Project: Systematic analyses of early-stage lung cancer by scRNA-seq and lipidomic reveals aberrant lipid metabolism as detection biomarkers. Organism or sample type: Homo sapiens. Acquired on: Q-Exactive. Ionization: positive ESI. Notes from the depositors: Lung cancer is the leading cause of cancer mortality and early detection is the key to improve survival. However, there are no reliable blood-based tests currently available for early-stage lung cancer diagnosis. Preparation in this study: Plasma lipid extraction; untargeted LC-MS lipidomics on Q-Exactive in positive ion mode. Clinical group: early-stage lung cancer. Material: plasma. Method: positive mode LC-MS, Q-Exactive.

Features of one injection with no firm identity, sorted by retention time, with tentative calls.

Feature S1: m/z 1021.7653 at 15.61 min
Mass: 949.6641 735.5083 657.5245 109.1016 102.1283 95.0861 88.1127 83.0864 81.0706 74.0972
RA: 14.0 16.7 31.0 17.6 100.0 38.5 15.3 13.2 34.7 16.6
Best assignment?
Ion formula probably C65H106KO6+. This ion alone may not settle the call.
Fragment ions: 81.0706: C6H9+; 83.0864: C6H11+; 95.0861: C7H11+; 109.1016: C8H13+; 735.5083: C48H72KO3+; 949.6641: C60H94KO6+ (C5H12 lost)

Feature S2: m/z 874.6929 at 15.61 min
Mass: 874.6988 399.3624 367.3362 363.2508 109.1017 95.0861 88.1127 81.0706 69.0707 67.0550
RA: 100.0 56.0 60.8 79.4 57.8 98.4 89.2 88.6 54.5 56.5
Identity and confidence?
Ion formula probably C55H94NaO6+.

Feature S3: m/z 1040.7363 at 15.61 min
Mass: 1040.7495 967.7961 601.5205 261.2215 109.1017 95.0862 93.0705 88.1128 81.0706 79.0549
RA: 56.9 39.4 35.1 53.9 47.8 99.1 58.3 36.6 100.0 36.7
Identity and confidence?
Small ions: 109.1017 C8H13+, 95.0862 C7H11+, 93.0705 C7H9+, 88.1128 C5H14N+, 81.0706 C6H9+, 79.0549 C6H7+. No formula scored well. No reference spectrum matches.

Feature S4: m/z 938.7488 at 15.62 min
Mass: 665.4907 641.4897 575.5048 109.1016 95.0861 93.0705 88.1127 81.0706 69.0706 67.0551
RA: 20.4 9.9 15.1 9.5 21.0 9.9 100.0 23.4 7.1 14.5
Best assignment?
Ion formula probably C58H100NO8+. This ion alone may not settle the call.
Fragment ions: 67.0551: C5H7+; 69.0706: C5H9+; 81.0706: C6H9+; 88.1127: C5H14N+; 93.0705: C7H9+; 95.0861: C7H11+; 109.1016: C8H13+; 575.5048: C37H67O4+

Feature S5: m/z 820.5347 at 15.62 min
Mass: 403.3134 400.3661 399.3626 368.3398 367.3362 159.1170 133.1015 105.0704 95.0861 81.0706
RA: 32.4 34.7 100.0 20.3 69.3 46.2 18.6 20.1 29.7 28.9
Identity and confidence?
Small ions: 133.1015 C10H13+, 105.0704 C8H9+, 95.0861 C7H11+, 81.0706 C6H9+. No formula scored well. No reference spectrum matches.

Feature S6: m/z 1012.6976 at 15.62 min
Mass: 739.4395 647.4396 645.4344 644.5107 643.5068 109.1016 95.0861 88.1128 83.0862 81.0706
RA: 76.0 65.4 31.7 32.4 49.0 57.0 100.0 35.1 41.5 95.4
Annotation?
Small ions: 109.1016 C8H13+, 95.0861 C7H11+, 88.1128 C5H14N+, 83.0862 C6H11+, 81.0706 C6H9+. No formula scored well. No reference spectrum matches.

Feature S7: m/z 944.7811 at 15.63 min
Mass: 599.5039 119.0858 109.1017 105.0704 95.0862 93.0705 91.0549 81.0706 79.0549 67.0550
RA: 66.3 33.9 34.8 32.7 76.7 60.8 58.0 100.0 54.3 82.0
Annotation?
Small ions: 119.0858 C9H11+, 109.1017 C8H13+, 105.0704 C8H9+, 95.0862 C7H11+, 93.0705 C7H9+, 91.0549 C7H7+, 81.0706 C6H9+, 79.0549 C6H7+, 67.0550 C5H7+. No formula scored well. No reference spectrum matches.

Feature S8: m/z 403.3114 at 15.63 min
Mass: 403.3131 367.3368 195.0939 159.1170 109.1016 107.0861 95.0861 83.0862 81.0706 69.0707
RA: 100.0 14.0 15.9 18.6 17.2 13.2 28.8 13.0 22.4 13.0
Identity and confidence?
Neutral losses: HCl to 367.3368. Small ions: 109.1016 C8H13+, 107.0861 C8H11+, 95.0861 C7H11+, 83.0862 C6H11+, 81.0706 C6H9+, 69.0707 C5H9+. Formula candidates: C28H39N2+ 0.32. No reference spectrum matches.
